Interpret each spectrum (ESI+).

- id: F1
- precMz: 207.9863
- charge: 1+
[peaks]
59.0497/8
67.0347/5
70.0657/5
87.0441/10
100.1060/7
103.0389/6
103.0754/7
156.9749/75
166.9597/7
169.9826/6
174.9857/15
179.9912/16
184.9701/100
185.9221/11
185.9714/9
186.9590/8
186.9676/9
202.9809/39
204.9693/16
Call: Likely inorganic or metal-containing ion. (p = 0.80). Observed at 0.7 min.

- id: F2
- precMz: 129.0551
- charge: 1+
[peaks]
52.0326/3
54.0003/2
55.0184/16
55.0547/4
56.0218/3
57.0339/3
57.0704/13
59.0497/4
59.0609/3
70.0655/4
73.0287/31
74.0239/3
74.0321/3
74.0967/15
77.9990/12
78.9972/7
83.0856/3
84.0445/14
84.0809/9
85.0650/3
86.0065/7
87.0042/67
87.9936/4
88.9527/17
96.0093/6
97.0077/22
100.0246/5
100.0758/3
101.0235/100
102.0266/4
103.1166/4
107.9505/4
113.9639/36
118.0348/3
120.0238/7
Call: Ion formula C6H9O3+; adduct and structure open. Possibly formed in the source. Much of the strong signal is not assigned to this ion. Observed at 4.6 min.

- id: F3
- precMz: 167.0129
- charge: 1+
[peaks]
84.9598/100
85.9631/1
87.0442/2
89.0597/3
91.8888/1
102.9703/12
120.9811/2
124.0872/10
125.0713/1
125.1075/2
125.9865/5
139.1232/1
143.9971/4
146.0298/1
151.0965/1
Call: Likely inorganic or metal-containing ion. (p = 0.80). Observed at 5.8 min.

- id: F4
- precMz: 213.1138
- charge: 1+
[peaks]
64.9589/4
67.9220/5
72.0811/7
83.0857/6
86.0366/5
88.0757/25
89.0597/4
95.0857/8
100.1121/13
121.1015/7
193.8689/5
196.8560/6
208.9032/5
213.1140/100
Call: Tentative composition C12H13N4+. This ion alone may not settle the call. Observed at 6.7 min.

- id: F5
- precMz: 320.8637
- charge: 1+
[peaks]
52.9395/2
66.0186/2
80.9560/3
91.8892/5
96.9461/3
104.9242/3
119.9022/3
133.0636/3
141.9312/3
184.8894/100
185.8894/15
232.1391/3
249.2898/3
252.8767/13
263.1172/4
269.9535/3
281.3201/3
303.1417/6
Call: Likely inorganic or metal-containing ion. (p = 0.80). Observed at 8.7 min.

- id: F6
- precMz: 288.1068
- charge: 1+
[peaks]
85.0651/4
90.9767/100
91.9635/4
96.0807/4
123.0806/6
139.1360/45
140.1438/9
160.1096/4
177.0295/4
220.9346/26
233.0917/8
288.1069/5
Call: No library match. No confident formula. Fragments with one fitting formula: 123.0806 C8H11O+. Observed at 6.3 min.

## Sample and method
Acquired on: Q Exactive
Study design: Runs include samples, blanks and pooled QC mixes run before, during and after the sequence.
Data set: Laboratory UC Berkeley Metabolomics
Keywords: metabolomics, LC/MS
